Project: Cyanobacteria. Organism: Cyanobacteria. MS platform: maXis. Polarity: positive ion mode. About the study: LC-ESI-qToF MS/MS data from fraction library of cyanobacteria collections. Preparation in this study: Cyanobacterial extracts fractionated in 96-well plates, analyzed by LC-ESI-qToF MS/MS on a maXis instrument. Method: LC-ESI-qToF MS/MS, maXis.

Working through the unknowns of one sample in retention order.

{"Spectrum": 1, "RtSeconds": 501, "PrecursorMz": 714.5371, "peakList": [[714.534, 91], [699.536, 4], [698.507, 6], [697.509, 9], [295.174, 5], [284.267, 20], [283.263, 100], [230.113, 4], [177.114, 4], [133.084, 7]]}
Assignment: Tentatively CCCCCCCCCCCCCCCC(=O)OCCOCCOCCOCCOCCOCCOCCOCCOCCOCCO or a related isomer (C36H72O12, [M+NH4]+).
Candidates for C36H72O12 [M+NH4]+, with the chance of each: CCCCCCCCCCCCCCCC(=O)OCCOCCOCCOCCOCCOCCOCCOCCOCCOCCO 66%; none of these 34%
Peak formulas, by exact mass: 714.534 = C36H76NO12+ (precursor); 698.507 = C35H72NO12+ (CH4 lost); 697.509 = C36H73O12+ (NH3 lost); 295.174 = C13H27O7+; 283.263 = C18H35O2+; 177.114 = C8H17O4+; 133.084 = C6H13O3+

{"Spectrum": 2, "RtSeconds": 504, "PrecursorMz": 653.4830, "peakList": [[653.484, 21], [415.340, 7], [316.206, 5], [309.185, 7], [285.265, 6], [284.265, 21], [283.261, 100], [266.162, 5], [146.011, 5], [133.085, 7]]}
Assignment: Ion formula probably C34H69O11+.
Candidates for C34H68O11 [M+H]+, with the chance of each: CCCCCCCCCCCCCCCC(=O)OCCOCCOCCOCCOCCOCCOCCOCCOCCO 19%; none of these 81%
Peak formulas, by exact mass: 653.484 = C34H69O11+ (precursor); 415.340 = C24H47O5+; 309.185 = C21H25O2+; 283.261 = C18H35O2+; 133.085 = C6H13O3+

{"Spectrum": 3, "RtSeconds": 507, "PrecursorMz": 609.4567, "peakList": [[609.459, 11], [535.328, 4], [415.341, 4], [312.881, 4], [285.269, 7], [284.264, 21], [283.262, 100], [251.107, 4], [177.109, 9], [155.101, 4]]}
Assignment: Ion formula probably C32H65O10+.
Candidates for C32H64O10 [M+H]+, with the chance of each: CCCCCCCCCCCCCCCC(=O)OCCOCCOCCOCCOCCOCCOCCOCCO 14%; none of these 86%
Peak formulas, by exact mass: 609.459 = C32H65O10+ (precursor); 415.341 = C24H47O5+; 283.262 = C18H35O2+

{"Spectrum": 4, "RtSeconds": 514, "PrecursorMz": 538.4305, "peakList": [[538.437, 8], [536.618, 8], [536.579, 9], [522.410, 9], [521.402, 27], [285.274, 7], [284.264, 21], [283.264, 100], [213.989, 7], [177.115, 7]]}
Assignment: Tentatively CCCCCCCCCCCCCCCC(=O)OCCOCCOCCOCCOCCOCCO or a related isomer (C28H56O8, [M+NH4]+). Class: Fatty Acyls. A better scan would help confirm this.
Candidates for C28H56O8 [M+NH4]+, with the chance of each: CCCCCCCCCCCCCCCC(=O)OCCOCCOCCOCCOCCOCCO 67%; none of these 33%
Peak formulas, by exact mass: 538.437 = C28H60NO8+ (precursor); 521.402 = C28H57O8+ (NH3 lost); 283.264 = C18H35O2+

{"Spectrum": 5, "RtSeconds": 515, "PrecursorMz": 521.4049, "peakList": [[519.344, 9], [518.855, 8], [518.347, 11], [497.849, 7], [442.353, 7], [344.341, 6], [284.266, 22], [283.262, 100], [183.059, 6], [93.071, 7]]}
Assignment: Ion formula probably C28H57O8+.
Peak formulas, by exact mass: 283.262 = C18H35O2+; 93.071 = C7H9+

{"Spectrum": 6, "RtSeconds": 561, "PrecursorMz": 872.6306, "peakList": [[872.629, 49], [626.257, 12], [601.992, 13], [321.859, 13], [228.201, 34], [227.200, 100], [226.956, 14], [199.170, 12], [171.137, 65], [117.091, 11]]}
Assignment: Ion formula probably C44H90NO15+. This spectrum alone may not be enough to confirm it.
Peak formulas, by exact mass: 872.629 = C44H90NO15+ (precursor); 227.200 = C14H27O2+; 199.170 = C12H23O2+; 171.137 = C10H19O2+; 117.091 = C6H13O2+

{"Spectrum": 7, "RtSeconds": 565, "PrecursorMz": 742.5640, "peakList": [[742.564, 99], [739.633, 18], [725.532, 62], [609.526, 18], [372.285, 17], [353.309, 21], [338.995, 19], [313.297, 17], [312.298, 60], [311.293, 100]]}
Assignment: Ion formula probably C38H80NO12+. A better scan would help confirm this.

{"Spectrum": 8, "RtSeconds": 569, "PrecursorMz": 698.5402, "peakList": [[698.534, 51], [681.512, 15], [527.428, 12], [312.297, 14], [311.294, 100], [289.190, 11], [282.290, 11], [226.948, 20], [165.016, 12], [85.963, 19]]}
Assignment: Tentatively CCCCCCCCCCCCCCCCCC(=O)OCCOCCOCCOCCOCCOCCOCCOCCOCCO or a related isomer (C36H72O11, [M+NH4]+).
Candidates for C36H72O11 [M+NH4]+, with the chance of each: CCCCCCCCCCCCCCCCCC(=O)OCCOCCOCCOCCOCCOCCOCCOCCOCCO 51%; none of these 49%
Peak formulas, by exact mass: 698.534 = C36H76NO11+ (precursor); 681.512 = C36H73O11+ (NH3 lost); 311.294 = C20H39O2+

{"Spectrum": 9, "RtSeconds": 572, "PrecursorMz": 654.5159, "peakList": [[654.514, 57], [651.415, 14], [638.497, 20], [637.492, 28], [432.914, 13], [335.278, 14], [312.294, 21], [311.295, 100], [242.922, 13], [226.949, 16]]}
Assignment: The ion is C34H72NO10+. A better scan would help confirm this.

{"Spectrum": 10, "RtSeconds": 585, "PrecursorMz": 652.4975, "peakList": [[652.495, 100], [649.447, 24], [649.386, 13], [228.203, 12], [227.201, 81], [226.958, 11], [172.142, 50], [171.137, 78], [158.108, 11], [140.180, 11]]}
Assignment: Ion formula probably C34H70NO10+. A better scan would help confirm this.

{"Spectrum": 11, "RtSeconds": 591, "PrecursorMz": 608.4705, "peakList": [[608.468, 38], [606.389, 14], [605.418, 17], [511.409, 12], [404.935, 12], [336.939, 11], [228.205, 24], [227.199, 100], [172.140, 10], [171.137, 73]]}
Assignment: Tentatively CCCCCCCCCCCC(=O)OCCOCCOCCOCCOCCOCCOC(=O)CCCCCCC or a related isomer (C32H62O9, [M+NH4]+). A better scan would help confirm this.
Candidates for C32H62O9 [M+NH4]+, with the chance of each: CCCCCCCCCCCC(=O)OCCOCCOCCOCCOCCOCCOC(=O)CCCCCCC 66%; CCCCCCCCCCCC(=O)OCCOCCOCCOCCOCCOCCOC(=O)C(CC)CCCC 3%; none of these 31%
Peak formulas, by exact mass: 608.468 = C32H66NO9+ (precursor); 227.199 = C14H27O2+; 171.137 = C10H19O2+

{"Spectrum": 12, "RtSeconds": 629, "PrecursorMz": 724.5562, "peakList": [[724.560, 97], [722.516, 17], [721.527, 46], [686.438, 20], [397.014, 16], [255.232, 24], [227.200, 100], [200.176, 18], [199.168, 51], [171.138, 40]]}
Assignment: Ion formula probably C38H78NO11+. A better scan would help confirm this.

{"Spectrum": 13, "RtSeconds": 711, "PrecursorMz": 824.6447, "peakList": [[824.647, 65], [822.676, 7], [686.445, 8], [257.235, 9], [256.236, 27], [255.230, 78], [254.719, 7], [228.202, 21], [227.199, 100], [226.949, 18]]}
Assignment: C44H90NO12+; most likely C44H86O12 as [M+NH4]+. No structure assigned.
Candidates for C44H86O12 [M+NH4]+, with the chance of each: CCCCCCCCCCCCCC(=O)OCCOCCOCCOCCOCCOCCOCCOCCOCCOC(=O)CCCCCCCCCCC (in silico) 23%; none of these 77%
Peak formulas, by exact mass: 824.647 = C44H90NO12+ (precursor); 255.230 = C16H31O2+; 227.199 = C14H27O2+
